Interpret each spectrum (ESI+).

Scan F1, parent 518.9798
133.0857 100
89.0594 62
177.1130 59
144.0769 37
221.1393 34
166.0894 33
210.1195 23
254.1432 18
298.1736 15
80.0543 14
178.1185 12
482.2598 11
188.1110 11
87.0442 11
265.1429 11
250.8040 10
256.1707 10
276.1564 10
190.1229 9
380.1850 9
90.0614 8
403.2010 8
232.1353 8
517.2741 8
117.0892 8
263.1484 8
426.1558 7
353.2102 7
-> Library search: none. No confident formula. Fragments with one fitting formula: 144.0769 C5H10N3O2+, 133.0857 C6H13O3+, 89.0594 C4H9O2+, 87.0442 C4H7O2+. Commonly read as 133.0857 (polyethylene glycol unit), 89.0594 (polyethylene glycol unit), though other structures fit. Observed at 3.8 min.

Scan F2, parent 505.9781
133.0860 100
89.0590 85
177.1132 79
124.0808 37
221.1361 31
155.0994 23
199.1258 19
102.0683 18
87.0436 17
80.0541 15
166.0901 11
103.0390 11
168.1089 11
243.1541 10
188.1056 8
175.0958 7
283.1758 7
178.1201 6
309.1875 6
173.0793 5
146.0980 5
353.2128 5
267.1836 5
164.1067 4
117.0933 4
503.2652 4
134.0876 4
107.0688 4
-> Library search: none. No confident formula. Fragments with one fitting formula: 133.0860 C6H13O3+, 103.0390 C4H7O3+, 87.0436 C4H7O2+. Commonly read as 133.0860 (polyethylene glycol unit), though other structures fit. Observed at 3.8 min.

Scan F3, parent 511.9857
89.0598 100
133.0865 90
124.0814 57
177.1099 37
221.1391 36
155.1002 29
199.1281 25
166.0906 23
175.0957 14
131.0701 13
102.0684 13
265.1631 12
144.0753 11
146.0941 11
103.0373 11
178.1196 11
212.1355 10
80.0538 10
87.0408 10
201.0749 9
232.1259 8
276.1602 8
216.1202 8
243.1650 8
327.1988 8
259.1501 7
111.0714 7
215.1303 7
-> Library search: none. No confident formula. Fragments with one fitting formula: 133.0865 C6H13O3+, 131.0701 C6H11O3+, 89.0598 C4H9O2+. Commonly read as 133.0865 (polyethylene glycol unit), 89.0598 (polyethylene glycol unit), though other structures fit. Observed at 3.8 min.

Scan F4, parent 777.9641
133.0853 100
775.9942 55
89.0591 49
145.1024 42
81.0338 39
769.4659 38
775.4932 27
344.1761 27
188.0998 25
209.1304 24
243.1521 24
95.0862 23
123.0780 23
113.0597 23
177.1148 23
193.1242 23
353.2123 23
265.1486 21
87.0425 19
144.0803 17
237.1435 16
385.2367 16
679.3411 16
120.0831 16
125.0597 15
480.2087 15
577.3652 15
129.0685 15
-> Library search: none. No confident formula. Fragments with one fitting formula: 144.0803 C10H10N+, 125.0597 C7H9O2+, 113.0597 C6H9O2+, 95.0862 C7H11+, 81.0338 C5H5O+. Observed at 3.8 min.

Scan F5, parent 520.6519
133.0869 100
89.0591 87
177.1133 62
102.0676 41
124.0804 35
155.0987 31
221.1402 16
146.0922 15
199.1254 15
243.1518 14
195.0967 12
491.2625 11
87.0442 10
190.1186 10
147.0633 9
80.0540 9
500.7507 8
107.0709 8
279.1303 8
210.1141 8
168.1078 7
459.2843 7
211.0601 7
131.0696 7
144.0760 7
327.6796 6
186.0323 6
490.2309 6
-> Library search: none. No confident formula. Fragments with one fitting formula: 146.0922 C5H12N3O2+, 107.0709 C4H11O3+, 87.0442 C4H7O2+. Observed at 3.8 min.

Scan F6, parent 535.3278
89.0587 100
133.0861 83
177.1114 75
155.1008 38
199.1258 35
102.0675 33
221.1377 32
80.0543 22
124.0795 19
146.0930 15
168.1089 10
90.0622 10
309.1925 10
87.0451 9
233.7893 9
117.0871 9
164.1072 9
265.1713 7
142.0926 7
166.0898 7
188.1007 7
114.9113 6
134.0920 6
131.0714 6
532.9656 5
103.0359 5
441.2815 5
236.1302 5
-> Ion formula probably C30H47O8+. This scan alone may not settle the call. Confidence 0.85. Observed at 3.8 min.

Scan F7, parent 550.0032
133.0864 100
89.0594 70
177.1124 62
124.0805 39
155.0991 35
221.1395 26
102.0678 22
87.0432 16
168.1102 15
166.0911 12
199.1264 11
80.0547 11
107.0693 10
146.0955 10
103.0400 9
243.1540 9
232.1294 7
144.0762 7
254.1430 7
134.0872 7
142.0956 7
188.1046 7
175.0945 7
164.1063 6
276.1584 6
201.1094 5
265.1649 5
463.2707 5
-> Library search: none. No confident formula. Fragments with one fitting formula: 133.0864 C6H13O3+, 89.0594 C4H9O2+. Commonly read as 133.0864 (polyethylene glycol unit), 89.0594 (polyethylene glycol unit), though other structures fit. Observed at 3.8 min.

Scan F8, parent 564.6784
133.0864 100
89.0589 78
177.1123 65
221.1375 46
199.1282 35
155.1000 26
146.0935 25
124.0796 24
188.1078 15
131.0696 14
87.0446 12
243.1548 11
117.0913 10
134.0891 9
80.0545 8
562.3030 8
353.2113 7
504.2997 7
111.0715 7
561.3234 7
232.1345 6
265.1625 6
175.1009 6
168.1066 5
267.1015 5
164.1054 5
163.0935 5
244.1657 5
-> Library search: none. No confident formula. Fragments with one fitting formula: 133.0864 C6H13O3+, 117.0913 C6H13O2+, 87.0446 C4H7O2+. Commonly read as 133.0864 (polyethylene glycol unit), though other structures fit. Observed at 3.9 min.

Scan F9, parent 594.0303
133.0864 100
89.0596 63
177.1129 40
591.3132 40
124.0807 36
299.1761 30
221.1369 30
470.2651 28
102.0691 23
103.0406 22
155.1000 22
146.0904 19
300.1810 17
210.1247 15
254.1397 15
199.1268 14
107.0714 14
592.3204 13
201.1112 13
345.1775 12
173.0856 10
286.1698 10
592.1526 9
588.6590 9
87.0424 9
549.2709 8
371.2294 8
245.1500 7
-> Ion formula probably C25H20BrF3N3O4S+. This ion alone may not settle the call. Observed at 3.9 min.

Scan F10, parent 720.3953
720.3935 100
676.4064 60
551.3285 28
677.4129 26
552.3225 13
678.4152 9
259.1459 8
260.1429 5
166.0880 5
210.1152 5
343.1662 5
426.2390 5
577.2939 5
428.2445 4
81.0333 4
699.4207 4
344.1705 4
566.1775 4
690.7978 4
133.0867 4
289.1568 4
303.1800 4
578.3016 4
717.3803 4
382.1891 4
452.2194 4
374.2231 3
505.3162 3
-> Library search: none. No confident formula. Precursor loses CO2 to 676.4064. Fragments with one fitting formula: 81.0333 C5H5O+. Observed at 4.0 min.

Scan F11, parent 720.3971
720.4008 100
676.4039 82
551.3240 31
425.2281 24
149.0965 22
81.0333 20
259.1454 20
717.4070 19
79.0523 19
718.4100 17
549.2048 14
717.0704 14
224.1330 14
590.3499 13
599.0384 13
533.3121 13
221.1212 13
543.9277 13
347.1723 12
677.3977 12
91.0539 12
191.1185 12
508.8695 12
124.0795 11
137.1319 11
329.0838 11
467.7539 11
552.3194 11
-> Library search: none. No confident formula. Fragments with one fitting formula: 149.0965 C10H13O+, 91.0539 C7H7+, 81.0333 C5H5O+. Observed at 4.0 min.

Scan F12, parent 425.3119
117.0916 100 C6H13O2+
175.1328 43 C9H19O3+
101.0984 21
309.2216 18
233.1735 14
291.2175 13 C15H31O5+ loss of C6H14O3
423.2291 12
163.1176 12
405.2417 11
232.1487 11
290.1206 10
279.1641 10
99.0742 10
173.0631 9
200.0536 9
214.0889 9
276.1286 9
185.0085 8
257.1682 8
321.1551 8
373.2287 8
193.1417 8
306.2184 8
252.1739 8
261.1625 8
277.8838 7
107.0778 7
121.0784 7
-> Likely PPG (7), CC(O)COC(C)COC(C)COC(C)COC(C)COC(C)COC(C)CO (C21H44O8, [M+H]+). Class: Organooxygen compounds. Confidence 0.79. Observed at 4.0 min.
Chance of each structure for C21H44O8 [M+H]+: PPG (7), CC(O)COC(C)COC(C)COC(C)COC(C)COC(C)COC(C)CO (79%) | not listed (21%)

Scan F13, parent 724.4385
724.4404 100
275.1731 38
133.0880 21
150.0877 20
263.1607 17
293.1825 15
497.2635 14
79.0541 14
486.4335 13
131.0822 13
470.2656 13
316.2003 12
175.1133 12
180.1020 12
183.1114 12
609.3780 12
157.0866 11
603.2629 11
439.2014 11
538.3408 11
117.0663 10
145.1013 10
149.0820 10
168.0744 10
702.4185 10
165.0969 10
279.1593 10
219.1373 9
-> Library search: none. No confident formula. Fragments with one fitting formula: 149.0820 C7H9N4+, 145.1013 C11H13+, 117.0663 C4H9N2O2+, 79.0541 C6H7+. Observed at 4.2 min.

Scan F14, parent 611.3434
293.1864 100 C16H25N2O3+
168.1018 72 C9H14NO2+
611.3458 55 precursor
609.3347 27
294.1857 18 C20H24NO+
169.1052 18
150.0922 16 C9H12NO+
133.0906 15
609.3849 13
275.1824 12
608.3308 10
291.1811 9
81.0684 8
452.2646 6 C24H38NO7+ loss of C9H9N3
108.0855 6
177.1222 6
276.1735 6
462.2608 6 C24H36N3O6+ loss of C9H11NO
199.1236 6 C13H15N2+
355.2364 6
391.1968 6 C19H27N4O5+
465.1961 6
484.2434 6 C26H34N3O6+ loss of C7H13NO
565.8551 6
590.3183 6
594.6605 6
221.1406 6
373.2270 6 C25H29N2O+
-> C33H47N4O7+; most likely C33H46N4O7 as [M+H]+. No structure assigned. This scan alone may not settle the call. Confidence 0.74. Observed at 4.2 min.

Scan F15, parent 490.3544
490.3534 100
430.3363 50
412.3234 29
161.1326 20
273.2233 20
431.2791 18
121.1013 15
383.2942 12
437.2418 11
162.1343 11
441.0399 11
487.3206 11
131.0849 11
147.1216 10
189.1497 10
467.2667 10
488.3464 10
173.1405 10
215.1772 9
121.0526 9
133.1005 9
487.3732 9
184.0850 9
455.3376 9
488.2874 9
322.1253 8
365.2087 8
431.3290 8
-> Composition C29H48NO5+; not identified further. This scan alone may not settle the call. Observed at 4.2 min.

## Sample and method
Species: Homo sapiens
MS platform: maXis
Preparation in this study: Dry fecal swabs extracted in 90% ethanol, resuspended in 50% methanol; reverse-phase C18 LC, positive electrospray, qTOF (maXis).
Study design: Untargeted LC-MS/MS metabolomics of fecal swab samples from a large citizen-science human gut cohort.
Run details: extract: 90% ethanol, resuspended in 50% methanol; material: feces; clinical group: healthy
Data set: AmericanGut3K dataset
Accession: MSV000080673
